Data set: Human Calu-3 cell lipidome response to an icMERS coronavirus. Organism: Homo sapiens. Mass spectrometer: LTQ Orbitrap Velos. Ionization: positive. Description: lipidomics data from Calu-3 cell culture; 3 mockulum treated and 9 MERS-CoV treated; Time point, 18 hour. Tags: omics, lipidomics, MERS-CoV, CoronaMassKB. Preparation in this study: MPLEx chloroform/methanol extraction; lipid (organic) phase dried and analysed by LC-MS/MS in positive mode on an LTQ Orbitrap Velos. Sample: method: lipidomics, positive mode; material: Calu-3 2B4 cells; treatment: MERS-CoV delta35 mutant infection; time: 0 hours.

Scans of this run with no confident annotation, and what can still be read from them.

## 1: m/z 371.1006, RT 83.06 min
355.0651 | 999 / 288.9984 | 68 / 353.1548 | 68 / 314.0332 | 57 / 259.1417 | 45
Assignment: Likely siloxane background ion. This scan alone may not settle the call.

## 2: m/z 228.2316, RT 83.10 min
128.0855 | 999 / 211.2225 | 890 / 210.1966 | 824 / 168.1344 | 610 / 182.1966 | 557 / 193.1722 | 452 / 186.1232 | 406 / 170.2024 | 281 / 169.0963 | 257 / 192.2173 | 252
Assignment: Ion formula probably C14H30NO+. Some main peaks are unassigned, so the spectrum may be mixed.

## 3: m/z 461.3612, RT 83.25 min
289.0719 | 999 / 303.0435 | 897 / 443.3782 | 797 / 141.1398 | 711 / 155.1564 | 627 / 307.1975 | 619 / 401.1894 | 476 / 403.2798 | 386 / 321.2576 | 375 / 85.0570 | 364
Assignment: Ion formula probably C29H49O4+. This scan alone may not settle the call. Some main peaks are unassigned, so the spectrum may be mixed.

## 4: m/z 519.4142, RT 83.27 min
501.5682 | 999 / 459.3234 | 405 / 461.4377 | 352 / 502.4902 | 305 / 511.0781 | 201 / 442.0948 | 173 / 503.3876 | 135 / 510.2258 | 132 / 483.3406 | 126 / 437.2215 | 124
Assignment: Ion formula probably C31H55N2O4+. This scan alone may not settle the call. Some main peaks are unassigned, so the spectrum may be mixed.

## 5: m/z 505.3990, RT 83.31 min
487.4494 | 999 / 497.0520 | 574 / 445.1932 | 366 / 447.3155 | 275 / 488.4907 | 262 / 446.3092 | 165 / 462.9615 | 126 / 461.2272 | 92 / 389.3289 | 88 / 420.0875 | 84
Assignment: Ion formula probably C30H53N2O4+. This scan alone may not settle the call. Some main peaks are unassigned, so the spectrum may be mixed.

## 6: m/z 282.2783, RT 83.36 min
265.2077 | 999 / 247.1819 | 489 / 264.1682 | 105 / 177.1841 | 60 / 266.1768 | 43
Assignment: Ion formula probably C18H36NO+. Some main peaks are unassigned, so the spectrum may be mixed.

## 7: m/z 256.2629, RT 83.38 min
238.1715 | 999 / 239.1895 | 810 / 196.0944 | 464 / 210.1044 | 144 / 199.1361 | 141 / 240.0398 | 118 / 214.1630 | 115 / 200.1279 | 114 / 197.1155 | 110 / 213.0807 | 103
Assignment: Ion formula probably C16H34NO+.

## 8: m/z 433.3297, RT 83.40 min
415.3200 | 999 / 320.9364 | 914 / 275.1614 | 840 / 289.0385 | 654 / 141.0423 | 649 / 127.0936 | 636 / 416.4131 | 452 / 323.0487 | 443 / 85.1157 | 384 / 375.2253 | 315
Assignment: Composition C27H45O4+; not identified further. Some main peaks are unassigned, so the spectrum may be mixed.

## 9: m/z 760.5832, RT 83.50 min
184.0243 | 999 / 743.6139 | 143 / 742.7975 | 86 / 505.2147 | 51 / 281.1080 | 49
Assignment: Likely the lipid PC 34:1 (C42H82NO8P, [M+H]+).
Annotated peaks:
  184.0243: C7H6NO5+

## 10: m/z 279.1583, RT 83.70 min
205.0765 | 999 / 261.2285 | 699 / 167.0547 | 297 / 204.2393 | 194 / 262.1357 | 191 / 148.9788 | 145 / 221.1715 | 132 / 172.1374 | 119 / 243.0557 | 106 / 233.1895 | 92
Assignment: Composition C16H23O4+; not identified further. This scan alone may not settle the call. Some main peaks are unassigned, so the spectrum may be mixed.

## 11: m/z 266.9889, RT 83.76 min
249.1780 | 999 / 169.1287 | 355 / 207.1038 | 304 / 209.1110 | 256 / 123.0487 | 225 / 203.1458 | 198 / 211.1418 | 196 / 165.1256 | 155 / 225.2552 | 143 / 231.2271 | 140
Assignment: Likely inorganic or metal-containing ion. This scan alone may not settle the call.

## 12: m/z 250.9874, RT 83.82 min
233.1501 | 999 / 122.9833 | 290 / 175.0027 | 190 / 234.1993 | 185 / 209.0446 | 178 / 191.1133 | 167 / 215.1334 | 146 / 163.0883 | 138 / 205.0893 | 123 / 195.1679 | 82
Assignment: Likely inorganic or metal-containing ion. This scan alone may not settle the call.

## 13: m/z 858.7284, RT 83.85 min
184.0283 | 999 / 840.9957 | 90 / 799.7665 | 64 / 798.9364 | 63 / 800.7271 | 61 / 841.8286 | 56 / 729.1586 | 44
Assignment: Ion formula probably C50H101NO7P+. This scan alone may not settle the call.
Annotated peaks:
  184.0283: C8H9O3P+•
  800.7271: C48H99NO5P+

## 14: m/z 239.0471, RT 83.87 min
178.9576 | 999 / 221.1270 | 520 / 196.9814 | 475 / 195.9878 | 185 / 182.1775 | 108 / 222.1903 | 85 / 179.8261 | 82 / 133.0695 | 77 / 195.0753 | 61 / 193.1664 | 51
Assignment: Likely inorganic or metal-containing ion.

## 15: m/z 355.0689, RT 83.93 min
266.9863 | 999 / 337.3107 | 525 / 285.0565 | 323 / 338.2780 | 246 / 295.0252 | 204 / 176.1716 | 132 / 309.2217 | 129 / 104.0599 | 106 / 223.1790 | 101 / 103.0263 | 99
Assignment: Likely siloxane background ion. This scan alone may not settle the call.

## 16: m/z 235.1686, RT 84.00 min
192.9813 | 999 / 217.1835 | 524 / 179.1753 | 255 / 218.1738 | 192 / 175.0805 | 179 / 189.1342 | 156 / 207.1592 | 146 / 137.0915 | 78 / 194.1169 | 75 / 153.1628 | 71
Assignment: Ion formula probably C15H23O2+. This scan alone may not settle the call. Some main peaks are unassigned, so the spectrum may be mixed.

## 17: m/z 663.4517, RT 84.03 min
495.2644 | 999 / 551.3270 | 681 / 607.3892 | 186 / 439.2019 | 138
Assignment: Tentatively Tris(2,4-di-tert-butylphenyl)phosphate, CC(C)(C)c1ccc(OP(=O)(Oc2ccc(C(C)(C)C)cc2C(C)(C)C)Oc2ccc(C(C)(C)C)cc2C(C)(C)C)c(C(C)(C)C)c1 (C42H63O4P, [M+H]+). Class: Organic phosphoric acids and derivatives.
Chance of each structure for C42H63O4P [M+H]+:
  Tris(2,4-di-tert-butylphenyl)phosphate, CC(C)(C)c1ccc(OP(=O)(Oc2ccc(C(C)(C)C)cc2C(C)(C)C)Oc2ccc(C(C)(C)C)cc2C(C)(C)C)c(C(C)(C)C)c1, p=0.54
  tris(3,5-ditert-butylphenyl) phosphate, CC(C)(C)c1cc(OP(=O)(Oc2cc(C(C)(C)C)cc(C(C)(C)C)c2)Oc2cc(C(C)(C)C)cc(C(C)(C)C)c2)cc(C(C)(C)C)c1, p=0.04
  something else, p=0.42
Annotated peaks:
  439.2019: C26H32O4P+
  495.2644: C30H40O4P+
  551.3270: C34H48O4P+
  607.3892: C38H56O4P+

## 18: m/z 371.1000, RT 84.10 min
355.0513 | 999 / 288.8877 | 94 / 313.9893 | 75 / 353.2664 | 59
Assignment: Likely siloxane background ion. This scan alone may not settle the call.

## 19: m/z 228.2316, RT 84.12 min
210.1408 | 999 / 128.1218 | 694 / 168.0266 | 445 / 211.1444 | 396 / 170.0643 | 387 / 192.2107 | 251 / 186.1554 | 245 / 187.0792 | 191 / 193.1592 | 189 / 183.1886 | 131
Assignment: Ion formula probably C14H30NO+. This scan alone may not settle the call. Some main peaks are unassigned, so the spectrum may be mixed.

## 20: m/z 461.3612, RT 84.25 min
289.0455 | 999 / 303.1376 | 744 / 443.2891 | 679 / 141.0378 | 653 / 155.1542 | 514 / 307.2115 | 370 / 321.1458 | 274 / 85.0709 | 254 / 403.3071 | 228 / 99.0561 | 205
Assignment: Ion formula probably C29H49O4+. This scan alone may not settle the call. Some main peaks are unassigned, so the spectrum may be mixed.

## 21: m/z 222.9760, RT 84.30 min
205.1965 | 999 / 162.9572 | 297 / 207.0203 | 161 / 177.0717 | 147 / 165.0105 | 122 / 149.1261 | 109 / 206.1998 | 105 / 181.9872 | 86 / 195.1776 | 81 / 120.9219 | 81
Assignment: Likely inorganic or metal-containing ion. This scan alone may not settle the call.

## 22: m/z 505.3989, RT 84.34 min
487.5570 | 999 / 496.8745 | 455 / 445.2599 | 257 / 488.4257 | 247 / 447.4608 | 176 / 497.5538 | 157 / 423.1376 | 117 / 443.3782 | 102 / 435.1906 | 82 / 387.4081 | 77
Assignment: Ion formula probably C30H53N2O4+. This scan alone may not settle the call. Some main peaks are unassigned, so the spectrum may be mixed.

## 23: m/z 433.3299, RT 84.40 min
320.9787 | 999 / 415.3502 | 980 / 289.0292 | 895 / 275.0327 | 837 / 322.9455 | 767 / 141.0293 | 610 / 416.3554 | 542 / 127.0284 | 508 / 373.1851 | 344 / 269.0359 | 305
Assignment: Ion formula probably C27H45O4+. Some main peaks are unassigned, so the spectrum may be mixed.

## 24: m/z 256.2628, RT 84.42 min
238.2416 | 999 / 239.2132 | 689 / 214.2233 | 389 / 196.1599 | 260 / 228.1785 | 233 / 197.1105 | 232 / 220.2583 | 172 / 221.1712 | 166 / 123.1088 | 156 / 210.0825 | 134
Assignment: Ion formula probably C16H34NO+.

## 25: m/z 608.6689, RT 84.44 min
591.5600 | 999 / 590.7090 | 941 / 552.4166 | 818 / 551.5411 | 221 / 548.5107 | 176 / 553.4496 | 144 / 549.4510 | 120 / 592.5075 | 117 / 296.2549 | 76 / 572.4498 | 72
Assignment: Ion formula probably C41H86NO+. This scan alone may not settle the call.

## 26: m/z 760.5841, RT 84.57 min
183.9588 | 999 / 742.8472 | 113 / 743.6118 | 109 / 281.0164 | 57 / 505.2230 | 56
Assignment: Composition C42H83NO8P+; not identified further. This scan alone may not settle the call. Some main peaks are unassigned, so the spectrum may be mixed.

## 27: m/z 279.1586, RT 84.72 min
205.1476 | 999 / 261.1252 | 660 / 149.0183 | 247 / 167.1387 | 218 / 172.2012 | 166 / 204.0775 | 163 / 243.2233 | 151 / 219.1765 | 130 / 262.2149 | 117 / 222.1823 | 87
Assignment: Composition C16H23O4+; not identified further. This scan alone may not settle the call. Some main peaks are unassigned, so the spectrum may be mixed.

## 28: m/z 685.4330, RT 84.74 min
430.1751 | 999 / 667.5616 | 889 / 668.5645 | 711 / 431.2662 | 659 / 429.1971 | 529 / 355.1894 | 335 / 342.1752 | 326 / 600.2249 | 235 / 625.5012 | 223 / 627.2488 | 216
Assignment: Composition C42H63NaO4P+; not identified further. Another ion of the same compound would help confirm this.

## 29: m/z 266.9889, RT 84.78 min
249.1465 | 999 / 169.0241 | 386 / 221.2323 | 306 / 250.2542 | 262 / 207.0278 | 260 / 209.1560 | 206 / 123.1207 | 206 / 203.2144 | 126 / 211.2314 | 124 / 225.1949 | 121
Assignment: Likely inorganic or metal-containing ion. This scan alone may not settle the call.

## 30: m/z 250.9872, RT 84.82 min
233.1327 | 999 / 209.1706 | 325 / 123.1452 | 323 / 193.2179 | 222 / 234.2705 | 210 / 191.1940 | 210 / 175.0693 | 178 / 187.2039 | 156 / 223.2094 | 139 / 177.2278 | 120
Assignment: Likely inorganic or metal-containing ion. This scan alone may not settle the call.

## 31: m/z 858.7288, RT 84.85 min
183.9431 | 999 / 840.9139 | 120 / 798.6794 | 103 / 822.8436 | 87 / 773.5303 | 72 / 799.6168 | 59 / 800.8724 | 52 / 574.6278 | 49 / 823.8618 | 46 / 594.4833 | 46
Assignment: Ion formula probably C50H101NO7P+. This scan alone may not settle the call. Some main peaks are unassigned, so the spectrum may be mixed.

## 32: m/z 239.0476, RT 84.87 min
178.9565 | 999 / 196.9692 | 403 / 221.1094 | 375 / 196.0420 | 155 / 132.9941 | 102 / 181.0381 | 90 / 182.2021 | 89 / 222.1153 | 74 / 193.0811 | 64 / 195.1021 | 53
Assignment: Ion formula probably C10H11N2O3S+. This scan alone may not settle the call. Some main peaks are unassigned, so the spectrum may be mixed.

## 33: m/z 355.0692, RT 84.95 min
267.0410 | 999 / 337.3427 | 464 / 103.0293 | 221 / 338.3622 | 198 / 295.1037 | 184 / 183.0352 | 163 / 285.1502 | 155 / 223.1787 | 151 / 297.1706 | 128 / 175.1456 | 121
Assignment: Likely siloxane background ion. This scan alone may not settle the call.

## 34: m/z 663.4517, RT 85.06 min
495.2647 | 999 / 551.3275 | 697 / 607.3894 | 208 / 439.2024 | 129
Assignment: Tentatively Tris(2,4-di-tert-butylphenyl)phosphate, CC(C)(C)c1ccc(OP(=O)(Oc2ccc(C(C)(C)C)cc2C(C)(C)C)Oc2ccc(C(C)(C)C)cc2C(C)(C)C)c(C(C)(C)C)c1 (C42H63O4P, [M+H]+).
Chance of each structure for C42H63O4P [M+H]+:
  Tris(2,4-di-tert-butylphenyl)phosphate, CC(C)(C)c1ccc(OP(=O)(Oc2ccc(C(C)(C)C)cc2C(C)(C)C)Oc2ccc(C(C)(C)C)cc2C(C)(C)C)c(C(C)(C)C)c1, p=0.54
  tris(3,5-ditert-butylphenyl) phosphate, CC(C)(C)c1cc(OP(=O)(Oc2cc(C(C)(C)C)cc(C(C)(C)C)c2)Oc2cc(C(C)(C)C)cc(C(C)(C)C)c2)cc(C(C)(C)C)c1, p=0.04
  something else, p=0.42
Annotated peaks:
  439.2024: C26H32O4P+
  495.2647: C30H40O4P+
  551.3275: C34H48O4P+
  607.3894: C38H56O4P+
